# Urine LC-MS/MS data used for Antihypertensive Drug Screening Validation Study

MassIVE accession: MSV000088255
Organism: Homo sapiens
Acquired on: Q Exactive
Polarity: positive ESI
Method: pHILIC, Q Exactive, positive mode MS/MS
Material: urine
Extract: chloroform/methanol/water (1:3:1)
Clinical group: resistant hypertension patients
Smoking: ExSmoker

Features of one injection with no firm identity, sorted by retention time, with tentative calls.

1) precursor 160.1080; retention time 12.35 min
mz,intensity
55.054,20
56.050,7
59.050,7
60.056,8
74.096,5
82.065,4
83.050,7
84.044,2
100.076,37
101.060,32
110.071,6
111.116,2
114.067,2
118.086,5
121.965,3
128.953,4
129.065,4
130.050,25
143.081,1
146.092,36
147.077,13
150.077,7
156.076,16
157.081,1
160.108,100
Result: Fragments with one fitting formula: 146.092 C5H12N3O2+, 101.060 C5H9O2+, 100.076 C5H10NO+.

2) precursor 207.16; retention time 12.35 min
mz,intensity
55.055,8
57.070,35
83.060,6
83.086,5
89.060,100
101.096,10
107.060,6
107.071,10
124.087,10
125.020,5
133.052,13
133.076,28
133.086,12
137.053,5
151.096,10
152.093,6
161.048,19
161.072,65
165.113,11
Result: Fragments with one fitting formula: 133.076 C8H9N2+, 89.060 C4H9O2+, 57.070 C4H9+. Often a marker: 89.060 (polyethylene glycol unit); isomers are possible.

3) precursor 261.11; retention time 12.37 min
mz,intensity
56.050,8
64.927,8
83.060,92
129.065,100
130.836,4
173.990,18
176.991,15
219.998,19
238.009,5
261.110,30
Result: Fragments with one fitting formula: 129.065 C5H9N2O2+, 83.060 C4H7N2+, 56.050 C3H6N+.

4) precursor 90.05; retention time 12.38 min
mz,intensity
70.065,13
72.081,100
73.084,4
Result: Unassigned.

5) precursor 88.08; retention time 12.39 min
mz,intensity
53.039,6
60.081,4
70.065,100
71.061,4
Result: No annotation.

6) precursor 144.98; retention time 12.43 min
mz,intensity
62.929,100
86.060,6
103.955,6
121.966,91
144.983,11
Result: Likely inorganic or metal-containing ion.

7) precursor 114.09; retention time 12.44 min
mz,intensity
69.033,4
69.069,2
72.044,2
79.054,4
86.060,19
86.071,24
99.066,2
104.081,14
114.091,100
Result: Fragments with one fitting formula: 86.071 C3H8N3+, 86.060 C4H8NO+, 69.033 C4H5O+.

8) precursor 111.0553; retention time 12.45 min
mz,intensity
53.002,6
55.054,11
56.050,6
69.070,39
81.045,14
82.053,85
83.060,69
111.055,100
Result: Fragments with one fitting formula: 83.060 C4H7N2+, 81.045 C4H5N2+, 55.054 C4H7+.

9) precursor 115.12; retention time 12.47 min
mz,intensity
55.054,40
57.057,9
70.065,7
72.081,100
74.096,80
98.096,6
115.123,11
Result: Not annotated.

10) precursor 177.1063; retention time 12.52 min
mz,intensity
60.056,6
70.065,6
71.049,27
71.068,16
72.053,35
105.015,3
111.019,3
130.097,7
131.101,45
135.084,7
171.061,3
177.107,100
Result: The ion is C6H14N3O3+. The selected precursor is its M+1 isotope peak.

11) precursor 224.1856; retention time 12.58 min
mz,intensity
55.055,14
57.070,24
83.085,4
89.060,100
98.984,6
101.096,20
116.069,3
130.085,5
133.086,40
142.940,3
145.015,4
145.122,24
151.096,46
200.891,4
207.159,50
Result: Not annotated.

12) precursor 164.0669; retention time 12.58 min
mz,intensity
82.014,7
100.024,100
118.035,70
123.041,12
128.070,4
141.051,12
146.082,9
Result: Reads as magnesium adduct ion (MgC6H10N3O+).

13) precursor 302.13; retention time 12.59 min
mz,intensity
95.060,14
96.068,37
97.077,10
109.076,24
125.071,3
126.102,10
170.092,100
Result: Fragments with one fitting formula: 170.092 C7H12N3O2+, 109.076 C6H9N2+, 95.060 C5H7N2+.

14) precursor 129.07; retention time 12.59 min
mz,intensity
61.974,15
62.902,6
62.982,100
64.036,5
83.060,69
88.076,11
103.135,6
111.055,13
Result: Unknown.

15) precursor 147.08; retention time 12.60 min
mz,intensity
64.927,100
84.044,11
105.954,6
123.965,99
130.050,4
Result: Likely inorganic or metal-containing ion.

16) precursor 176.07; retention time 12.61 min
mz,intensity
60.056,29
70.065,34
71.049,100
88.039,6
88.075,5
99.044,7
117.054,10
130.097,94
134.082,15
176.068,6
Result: Fragments with one fitting formula: 88.039 C3H6NO2+, 71.049 C4H7O+, 70.065 C4H8N+. Often a marker: 70.065 (proline immonium); isomers are possible.

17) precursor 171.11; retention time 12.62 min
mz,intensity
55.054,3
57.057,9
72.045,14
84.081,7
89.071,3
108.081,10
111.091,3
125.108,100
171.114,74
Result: Unassigned.

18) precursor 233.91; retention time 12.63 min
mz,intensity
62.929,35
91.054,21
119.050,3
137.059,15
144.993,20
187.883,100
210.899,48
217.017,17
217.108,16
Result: Likely inorganic or metal-containing ion.

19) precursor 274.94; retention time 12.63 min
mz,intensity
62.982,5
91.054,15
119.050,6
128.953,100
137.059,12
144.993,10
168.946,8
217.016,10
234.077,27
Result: Likely inorganic or metal-containing ion.
